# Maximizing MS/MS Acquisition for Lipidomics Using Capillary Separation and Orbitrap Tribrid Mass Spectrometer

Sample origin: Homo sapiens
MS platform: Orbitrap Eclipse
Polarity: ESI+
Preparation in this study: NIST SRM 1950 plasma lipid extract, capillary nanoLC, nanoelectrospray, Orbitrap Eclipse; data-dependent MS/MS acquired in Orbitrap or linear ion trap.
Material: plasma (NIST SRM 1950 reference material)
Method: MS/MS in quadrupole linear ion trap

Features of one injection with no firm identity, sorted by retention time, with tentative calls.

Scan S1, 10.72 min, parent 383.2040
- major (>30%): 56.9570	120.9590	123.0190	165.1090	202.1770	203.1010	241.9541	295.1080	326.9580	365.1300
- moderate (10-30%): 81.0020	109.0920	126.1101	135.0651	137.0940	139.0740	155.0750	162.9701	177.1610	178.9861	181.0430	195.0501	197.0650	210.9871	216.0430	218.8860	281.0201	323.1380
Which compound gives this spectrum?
No annotation.

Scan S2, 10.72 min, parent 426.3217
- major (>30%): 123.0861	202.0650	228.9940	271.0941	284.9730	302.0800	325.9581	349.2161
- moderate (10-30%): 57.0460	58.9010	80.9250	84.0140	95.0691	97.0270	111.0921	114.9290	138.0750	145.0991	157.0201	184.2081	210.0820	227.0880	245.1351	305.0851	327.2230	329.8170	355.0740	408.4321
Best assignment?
Ion formula probably C24H44NO5+. Some main peaks are unassigned, so the spectrum may be mixed.

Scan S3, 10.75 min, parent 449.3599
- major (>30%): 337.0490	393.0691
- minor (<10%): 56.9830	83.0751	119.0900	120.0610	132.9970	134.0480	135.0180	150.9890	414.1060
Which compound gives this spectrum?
Composition C26H50NaO4+; not identified further. Another ion of the same compound would help confirm this.

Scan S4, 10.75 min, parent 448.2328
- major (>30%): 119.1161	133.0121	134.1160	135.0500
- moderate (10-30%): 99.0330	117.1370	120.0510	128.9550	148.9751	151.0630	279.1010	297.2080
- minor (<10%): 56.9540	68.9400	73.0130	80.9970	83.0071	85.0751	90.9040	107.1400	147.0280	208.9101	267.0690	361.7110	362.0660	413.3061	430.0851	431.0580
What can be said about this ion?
Ion formula probably C24H34NO7+. A better scan would help confirm this. Some main peaks are unassigned, so the spectrum may be mixed.

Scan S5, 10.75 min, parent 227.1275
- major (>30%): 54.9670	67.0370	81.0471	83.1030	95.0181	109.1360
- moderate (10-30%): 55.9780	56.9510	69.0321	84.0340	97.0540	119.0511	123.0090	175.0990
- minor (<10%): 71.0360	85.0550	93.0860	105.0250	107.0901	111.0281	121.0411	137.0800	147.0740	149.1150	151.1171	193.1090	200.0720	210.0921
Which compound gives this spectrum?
Composition C12H19O4+; not identified further. A better scan would help confirm this. Some main peaks are unassigned, so the spectrum may be mixed.

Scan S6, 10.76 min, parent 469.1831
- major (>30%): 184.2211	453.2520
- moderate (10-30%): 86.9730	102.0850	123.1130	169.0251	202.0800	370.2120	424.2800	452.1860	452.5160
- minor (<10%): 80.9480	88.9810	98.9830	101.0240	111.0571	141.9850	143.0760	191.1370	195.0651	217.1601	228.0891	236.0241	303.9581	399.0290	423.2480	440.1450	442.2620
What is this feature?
Ion formula probably C24H30NaO8+. Some main peaks are unassigned, so the spectrum may be mixed.

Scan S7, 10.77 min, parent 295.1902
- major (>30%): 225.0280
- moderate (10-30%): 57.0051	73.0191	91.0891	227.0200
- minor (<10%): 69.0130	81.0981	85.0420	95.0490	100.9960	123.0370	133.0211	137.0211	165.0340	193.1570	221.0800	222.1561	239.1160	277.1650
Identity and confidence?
Likely siloxane background ion. A better scan would help confirm this.

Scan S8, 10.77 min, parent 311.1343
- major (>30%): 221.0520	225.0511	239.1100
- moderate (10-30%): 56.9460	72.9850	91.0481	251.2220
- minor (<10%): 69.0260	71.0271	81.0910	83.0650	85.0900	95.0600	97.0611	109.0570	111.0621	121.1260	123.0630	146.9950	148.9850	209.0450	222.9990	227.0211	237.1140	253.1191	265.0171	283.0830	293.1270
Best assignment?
Likely siloxane background ion. A better scan would help confirm this.

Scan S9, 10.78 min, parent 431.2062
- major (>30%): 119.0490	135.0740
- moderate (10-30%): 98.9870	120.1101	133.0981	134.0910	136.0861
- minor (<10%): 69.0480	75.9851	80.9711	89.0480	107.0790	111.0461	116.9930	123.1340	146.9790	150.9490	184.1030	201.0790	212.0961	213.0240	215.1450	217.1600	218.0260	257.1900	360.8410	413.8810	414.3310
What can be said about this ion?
Ion formula probably C24H31O7+. Some main peaks are unassigned, so the spectrum may be mixed.

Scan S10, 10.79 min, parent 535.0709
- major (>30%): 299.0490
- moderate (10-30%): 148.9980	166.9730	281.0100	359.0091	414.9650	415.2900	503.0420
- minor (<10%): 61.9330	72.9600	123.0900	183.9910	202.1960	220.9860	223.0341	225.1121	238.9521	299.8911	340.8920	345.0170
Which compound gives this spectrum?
Precursor loses CH4O to 503.0420.

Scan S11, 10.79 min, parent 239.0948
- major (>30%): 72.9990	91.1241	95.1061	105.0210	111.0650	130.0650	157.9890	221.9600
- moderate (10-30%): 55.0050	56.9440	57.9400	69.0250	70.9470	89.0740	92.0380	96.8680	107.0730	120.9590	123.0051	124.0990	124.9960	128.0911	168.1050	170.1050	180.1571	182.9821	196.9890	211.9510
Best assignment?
No annotation.

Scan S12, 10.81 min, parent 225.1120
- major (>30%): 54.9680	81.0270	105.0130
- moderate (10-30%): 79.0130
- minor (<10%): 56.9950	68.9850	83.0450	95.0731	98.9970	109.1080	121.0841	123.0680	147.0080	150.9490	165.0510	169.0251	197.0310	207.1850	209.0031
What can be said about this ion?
Composition C12H17O4+; not identified further. A better scan would help confirm this. Some main peaks are unassigned, so the spectrum may be mixed.

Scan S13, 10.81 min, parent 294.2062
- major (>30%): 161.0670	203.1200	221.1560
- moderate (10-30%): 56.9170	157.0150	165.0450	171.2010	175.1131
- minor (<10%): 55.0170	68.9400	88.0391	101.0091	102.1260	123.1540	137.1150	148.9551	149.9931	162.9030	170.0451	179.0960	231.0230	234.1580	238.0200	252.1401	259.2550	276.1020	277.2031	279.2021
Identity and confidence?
Ion formula probably C17H28NO3+. Some main peaks are unassigned, so the spectrum may be mixed.

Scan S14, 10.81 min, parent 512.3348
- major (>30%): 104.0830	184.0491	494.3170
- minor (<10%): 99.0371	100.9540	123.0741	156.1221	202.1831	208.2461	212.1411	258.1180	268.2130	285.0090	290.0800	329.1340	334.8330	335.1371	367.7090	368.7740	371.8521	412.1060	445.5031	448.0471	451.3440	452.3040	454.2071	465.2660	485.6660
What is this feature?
Ion formula probably C24H51NO8P+. A better scan would help confirm this.
Annotated peaks: 212.1411 C8H23NO3P+

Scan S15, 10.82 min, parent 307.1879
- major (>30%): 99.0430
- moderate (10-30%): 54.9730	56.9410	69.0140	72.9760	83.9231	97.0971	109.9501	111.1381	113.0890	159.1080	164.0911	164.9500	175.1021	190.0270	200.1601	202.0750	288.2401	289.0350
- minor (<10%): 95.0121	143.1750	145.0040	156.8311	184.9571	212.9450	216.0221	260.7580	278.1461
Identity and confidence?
Ion formula probably C16H28NaO4+.

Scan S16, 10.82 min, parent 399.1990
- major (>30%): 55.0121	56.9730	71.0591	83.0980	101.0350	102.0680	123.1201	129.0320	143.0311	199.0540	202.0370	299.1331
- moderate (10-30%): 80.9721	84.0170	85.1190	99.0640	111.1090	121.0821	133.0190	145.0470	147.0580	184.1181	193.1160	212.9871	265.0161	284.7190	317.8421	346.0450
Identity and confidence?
No confident match or formula.

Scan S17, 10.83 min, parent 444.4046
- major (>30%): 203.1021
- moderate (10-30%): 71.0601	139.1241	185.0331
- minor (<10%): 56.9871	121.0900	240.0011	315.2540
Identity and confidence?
Ion formula probably C26H54NO4+. A better scan would help confirm this. Some main peaks are unassigned, so the spectrum may be mixed.

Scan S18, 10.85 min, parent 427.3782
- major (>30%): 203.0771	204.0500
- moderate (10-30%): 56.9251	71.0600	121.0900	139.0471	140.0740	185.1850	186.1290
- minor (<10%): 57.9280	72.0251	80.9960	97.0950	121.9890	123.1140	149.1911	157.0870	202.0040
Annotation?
Composition C26H51O4+; not identified further. A better scan would help confirm this. Some main peaks are unassigned, so the spectrum may be mixed.

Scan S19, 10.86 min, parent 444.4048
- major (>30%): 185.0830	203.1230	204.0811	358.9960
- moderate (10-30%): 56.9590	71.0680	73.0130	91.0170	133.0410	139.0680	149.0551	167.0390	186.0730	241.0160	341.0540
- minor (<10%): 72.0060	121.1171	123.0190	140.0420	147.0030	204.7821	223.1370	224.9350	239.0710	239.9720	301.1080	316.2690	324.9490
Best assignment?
Ion formula probably C26H54NO4+. Some main peaks are unassigned, so the spectrum may be mixed.
